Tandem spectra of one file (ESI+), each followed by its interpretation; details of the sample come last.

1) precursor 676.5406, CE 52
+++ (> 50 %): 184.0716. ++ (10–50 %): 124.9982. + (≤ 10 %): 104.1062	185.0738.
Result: Probably SM 32:1;O2, C37H75N2O6P, as [M+H]+. What was isolated is the M+1 isotope of that ion. (p = 0.89). tR 1.6 min.

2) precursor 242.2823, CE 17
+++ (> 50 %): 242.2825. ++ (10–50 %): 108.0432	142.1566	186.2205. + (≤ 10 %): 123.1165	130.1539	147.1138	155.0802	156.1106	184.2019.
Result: Composition C16H36N+; not identified further. tR 19.2 min.

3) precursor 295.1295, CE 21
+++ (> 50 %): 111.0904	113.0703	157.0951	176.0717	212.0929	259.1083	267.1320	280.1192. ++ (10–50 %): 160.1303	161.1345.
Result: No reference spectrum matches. No formula scored well. Neutral losses: 2 H2O to 259.1083. By mass alone: 113.0703 C5H9N2O+, 111.0904 C6H11N2+. tR 8.8 min.

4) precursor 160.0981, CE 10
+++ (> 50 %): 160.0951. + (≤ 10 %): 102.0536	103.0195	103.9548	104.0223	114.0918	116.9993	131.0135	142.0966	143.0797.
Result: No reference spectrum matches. No formula scored well. Neutral losses: CH2O2 to 114.0918. tR 5.9 min.

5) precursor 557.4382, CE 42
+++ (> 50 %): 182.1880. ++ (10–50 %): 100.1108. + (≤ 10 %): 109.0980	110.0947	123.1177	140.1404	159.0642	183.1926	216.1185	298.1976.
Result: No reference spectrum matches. Ranked ion formulas (unconfirmed): C33H57N4O3+ (55% of fragment height). By mass alone: 100.1108 C6H14N+. tR 1.1 min.

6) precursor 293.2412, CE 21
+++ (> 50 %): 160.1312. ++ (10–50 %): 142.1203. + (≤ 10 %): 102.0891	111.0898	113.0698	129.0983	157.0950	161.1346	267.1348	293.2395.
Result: Tentatively Edetol, CC(O)CN(CCN(CC(C)O)CC(C)O)CC(C)O (C14H32N2O4, [M+H]+). This spectrum alone may not be enough to confirm it. (p = 0.64). tR 19.7 min.
Annotated peaks: 293.2395 = C14H33N2O4+ precursor | 160.1312 = C8H18NO2+ | 142.1203 = C8H16NO+ | 111.0898 = C6H11N2+
Possible structures for C14H32N2O4 [M+H]+ (probability): 64% Edetol, CC(O)CN(CCN(CC(C)O)CC(C)O)CC(C)O | 36% something else

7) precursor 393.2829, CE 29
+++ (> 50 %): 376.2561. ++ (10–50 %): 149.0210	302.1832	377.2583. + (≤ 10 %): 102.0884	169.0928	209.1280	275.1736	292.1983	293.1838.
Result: [M+NH4]+ of C21H33N3O3; a weak lead is CC(C)(C)C(=O)Nc1cc(NC(=O)C(C)(C)C)cc(NC(=O)C(C)(C)C)c1 or something close to it. (p = 0.51). tR 3.4 min.
Annotated peaks: 376.2561 = C21H34N3O3+ (loss of NH3) | 293.1838 = C16H25N2O3+ | 292.1983 = C16H26N3O2+ | 149.0210 = C8H5O3+
Possible structures for C21H33N3O3 [M+NH4]+ (probability): 37% CC(C)(C)C(=O)Nc1cc(NC(=O)C(C)(C)C)cc(NC(=O)C(C)(C)C)c1 | 5% N-[3,5-bis(2-methylbutanoylamino)phenyl]-2-methylbutanamide, CCC(C)C(=O)Nc1cc(NC(=O)C(C)CC)cc(NC(=O)C(C)CC)c1 | 58% something else

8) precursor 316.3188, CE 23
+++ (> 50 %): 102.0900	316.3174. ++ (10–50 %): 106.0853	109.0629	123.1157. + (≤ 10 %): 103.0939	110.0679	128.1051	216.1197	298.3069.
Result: Ion formula probably C19H42NO2+. (p = 0.53). tR 1.2 min.
Annotated peaks: 316.3174 = C19H42NO2+ precursor | 298.3069 = C19H40NO+ (loss of H2O) | 128.1051 = C7H14NO+ | 123.1157 = C9H15+ | 106.0853 = C4H12NO2+ | 102.0900 = C5H12NO+

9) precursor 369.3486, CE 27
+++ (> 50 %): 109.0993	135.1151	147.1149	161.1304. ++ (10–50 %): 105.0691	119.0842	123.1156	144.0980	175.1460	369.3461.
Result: [M+H-H2O]+ of C27H46O; a weak lead is Cholesterol, CC(C)CCCC(C)C1CCC2C3CC=C4CC(O)CCC4(C)C3CCC12C or something close to it. (p = 0.56). tR 3.0 min.
Annotated peaks: 369.3461 = C27H45+ precursor | 175.1460 = C13H19+ | 161.1304 = C12H17+ | 147.1149 = C11H15+ | 135.1151 = C10H15+ | 123.1156 = C9H15+ | 119.0842 = C9H11+ | 109.0993 = C8H13+ | 105.0691 = C8H9+
Possible structures (probability): 12% Cholesta-3,5-diene, CC(C)CCCC(C)C1CCC2C3CC=C4C=CCCC4(C)C3CCC12C as [M+H]+ | 7% Cholesterol, CC(C)CCCC(C)C1CCC2C3CC=C4CC(O)CCC4(C)C3CCC12C as [M+H-H2O]+ | 4% CC(C)CCCC(C)C1CC2C3CC=C4CC(O)CCC4(C)C3CCC2(C)C1 as [M+H-H2O]+ | 77% something else

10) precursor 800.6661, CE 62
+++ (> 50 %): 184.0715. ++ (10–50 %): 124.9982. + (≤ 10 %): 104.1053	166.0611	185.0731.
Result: [M+H]+ of SM 41:2;O2, C46H91N2O6P. What was isolated is the M+1 isotope of that ion. (p = 0.90). tR 4.2 min.

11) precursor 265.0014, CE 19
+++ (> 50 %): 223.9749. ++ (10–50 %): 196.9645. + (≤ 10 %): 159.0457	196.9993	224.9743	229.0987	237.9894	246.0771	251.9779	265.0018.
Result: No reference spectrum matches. No formula scored well. tR 21.0 min.

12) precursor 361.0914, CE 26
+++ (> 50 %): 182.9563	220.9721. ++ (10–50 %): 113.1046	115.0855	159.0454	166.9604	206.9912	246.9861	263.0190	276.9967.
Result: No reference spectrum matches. No formula scored well. By mass alone: 115.0855 C5H11N2O+. tR 5.2 min.

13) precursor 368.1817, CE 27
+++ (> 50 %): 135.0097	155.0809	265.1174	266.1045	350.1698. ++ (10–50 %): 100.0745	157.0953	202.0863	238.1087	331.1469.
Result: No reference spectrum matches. No formula scored well. Neutral losses: H2O to 350.1698. By mass alone: 157.0953 C7H13N2O2+, 100.0745 C5H10NO+. tR 7.5 min.

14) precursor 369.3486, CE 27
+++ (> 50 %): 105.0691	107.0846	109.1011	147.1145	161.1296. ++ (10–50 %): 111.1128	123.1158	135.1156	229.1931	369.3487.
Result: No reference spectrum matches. No formula scored well. By mass alone: 135.1156 C10H15+, 123.1158 C9H15+, 107.0846 C8H11+, 105.0691 C8H9+. tR 20.0 min.

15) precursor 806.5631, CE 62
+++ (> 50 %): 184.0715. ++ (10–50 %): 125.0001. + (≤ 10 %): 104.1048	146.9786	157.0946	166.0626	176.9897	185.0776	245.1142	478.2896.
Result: A weak lead: PC 38:6, C46H80NO8P, [M+H]+. This spectrum alone may not be enough to confirm it. (p = 0.55). tR 4.3 min.
Annotated peaks: 184.0715 = C5H15NO4P+ | 166.0626 = C12H8N+

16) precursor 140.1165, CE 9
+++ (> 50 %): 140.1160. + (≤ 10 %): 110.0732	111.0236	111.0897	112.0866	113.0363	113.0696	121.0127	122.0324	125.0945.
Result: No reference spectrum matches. No formula scored well. By mass alone: 125.0945 C8H13O+. tR 22.6 min.

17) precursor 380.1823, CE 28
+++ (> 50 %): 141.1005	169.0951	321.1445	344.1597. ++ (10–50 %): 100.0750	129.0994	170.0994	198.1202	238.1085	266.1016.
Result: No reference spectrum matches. No formula scored well. By mass alone: 169.0951 C8H13N2O2+, 141.1005 C7H13N2O+, 100.0750 C5H10NO+. tR 9.3 min.

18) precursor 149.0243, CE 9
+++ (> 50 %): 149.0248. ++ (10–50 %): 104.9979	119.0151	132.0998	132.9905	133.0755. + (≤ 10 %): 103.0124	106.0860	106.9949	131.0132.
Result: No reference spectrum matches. No formula scored well. Neutral losses: H2O to 131.0132. tR 19.8 min.

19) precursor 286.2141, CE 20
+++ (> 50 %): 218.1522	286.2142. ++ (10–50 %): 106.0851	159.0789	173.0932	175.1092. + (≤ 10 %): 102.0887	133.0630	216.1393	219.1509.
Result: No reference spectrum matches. Ranked ion formulas (unconfirmed): C19H28NO+ (24% of fragment height). Neutral losses: C5H8 to 218.1522. tR 1.6 min.

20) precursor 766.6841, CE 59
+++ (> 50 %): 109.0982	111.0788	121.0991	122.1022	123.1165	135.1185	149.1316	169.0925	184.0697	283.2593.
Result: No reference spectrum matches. No formula scored well. tR 17.5 min.

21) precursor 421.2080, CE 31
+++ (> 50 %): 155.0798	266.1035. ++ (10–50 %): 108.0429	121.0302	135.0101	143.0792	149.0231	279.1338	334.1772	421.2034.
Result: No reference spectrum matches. No formula scored well. By mass alone: 155.0798 C7H11N2O2+, 108.0429 C6H6NO+. tR 9.2 min.

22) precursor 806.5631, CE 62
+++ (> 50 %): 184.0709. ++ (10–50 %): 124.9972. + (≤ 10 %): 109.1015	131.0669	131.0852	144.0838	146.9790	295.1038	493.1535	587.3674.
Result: A weak lead: PC 38:6, C46H80NO8P, [M+H]+. This scan alone may not settle the call. (p = 0.69). tR 5.3 min.
Annotated peaks: 184.0709 = C5H15NO4P+ | 131.0852 = C10H11+

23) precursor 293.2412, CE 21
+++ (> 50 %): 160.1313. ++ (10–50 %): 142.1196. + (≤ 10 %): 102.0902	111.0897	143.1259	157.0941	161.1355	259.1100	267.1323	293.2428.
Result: Tentatively Edetol, CC(O)CN(CCN(CC(C)O)CC(C)O)CC(C)O (C14H32N2O4, [M+H]+). This spectrum alone may not be enough to confirm it. (p = 0.63). tR 18.2 min.
Annotated peaks: 293.2428 = C14H33N2O4+ precursor | 160.1313 = C8H18NO2+
Possible structures for C14H32N2O4 [M+H]+ (probability): 63% Edetol, CC(O)CN(CCN(CC(C)O)CC(C)O)CC(C)O | 37% something else

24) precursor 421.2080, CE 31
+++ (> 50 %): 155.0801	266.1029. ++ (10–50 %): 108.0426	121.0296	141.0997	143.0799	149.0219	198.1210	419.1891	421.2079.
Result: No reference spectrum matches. No formula scored well. By mass alone: 155.0801 C7H11N2O2+, 143.0799 C6H11N2O2+. tR 9.9 min.

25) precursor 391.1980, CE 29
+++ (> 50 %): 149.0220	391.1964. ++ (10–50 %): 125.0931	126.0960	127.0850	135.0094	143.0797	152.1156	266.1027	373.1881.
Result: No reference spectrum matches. No formula scored well. Neutral losses: H2O to 373.1881. By mass alone: 143.0797 C6H11N2O2+, 127.0850 C6H11N2O+. tR 9.0 min.

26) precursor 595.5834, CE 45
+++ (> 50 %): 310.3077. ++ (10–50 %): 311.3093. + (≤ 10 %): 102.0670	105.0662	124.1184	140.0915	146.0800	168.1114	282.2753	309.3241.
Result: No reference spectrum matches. Ranked ion formulas (unconfirmed): C36H75N4O2+ (50% of fragment height). By mass alone: 168.1114 C8H14N3O+. tR 20.9 min.

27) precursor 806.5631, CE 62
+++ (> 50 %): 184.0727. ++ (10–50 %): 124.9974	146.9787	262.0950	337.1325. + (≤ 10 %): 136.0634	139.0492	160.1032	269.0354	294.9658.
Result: Composition C46H81NO8P+; not identified further. This scan alone may not settle the call. tR 16.9 min.

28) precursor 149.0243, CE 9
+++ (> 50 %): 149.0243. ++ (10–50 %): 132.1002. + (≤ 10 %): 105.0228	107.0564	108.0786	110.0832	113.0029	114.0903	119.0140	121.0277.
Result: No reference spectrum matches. No formula scored well. Neutral losses: CH2O to 119.0140, 2 H2O to 113.0029. tR 19.2 min.

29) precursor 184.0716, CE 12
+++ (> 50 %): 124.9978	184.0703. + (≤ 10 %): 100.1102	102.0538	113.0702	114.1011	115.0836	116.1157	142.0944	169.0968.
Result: Composition C5H15NO4P+; not identified further. This scan alone may not settle the call. (p = 0.98). tR 3.0 min.
Annotated peaks: 184.0703 = C5H15NO4P+ precursor | 124.9978 = C2H6O4P+ (loss of C3H9N)

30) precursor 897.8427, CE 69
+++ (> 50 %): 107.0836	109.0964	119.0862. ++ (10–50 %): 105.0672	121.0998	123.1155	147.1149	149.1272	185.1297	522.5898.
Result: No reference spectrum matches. No formula scored well. By mass alone: 149.1272 C6H17N2O2+, 123.1155 C9H15+, 121.0998 C9H13+. tR 1.1 min.

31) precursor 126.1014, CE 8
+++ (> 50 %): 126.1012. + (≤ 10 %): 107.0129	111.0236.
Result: Composition C6H12N3+; not identified further. This scan alone may not settle the call. tR 17.9 min.

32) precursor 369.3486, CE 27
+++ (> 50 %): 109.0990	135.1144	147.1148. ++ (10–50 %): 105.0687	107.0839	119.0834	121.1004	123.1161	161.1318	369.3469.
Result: Composition C27H45+; not identified further. This scan alone may not settle the call. tR 20.8 min.

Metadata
Source: Homo sapiens
Acquired on: Agilent 6550 QTOF
Run details: method: HILIC positive mode; material: follicular fluid; sample source: Follicular fluid; fertility status: Control
Dataset: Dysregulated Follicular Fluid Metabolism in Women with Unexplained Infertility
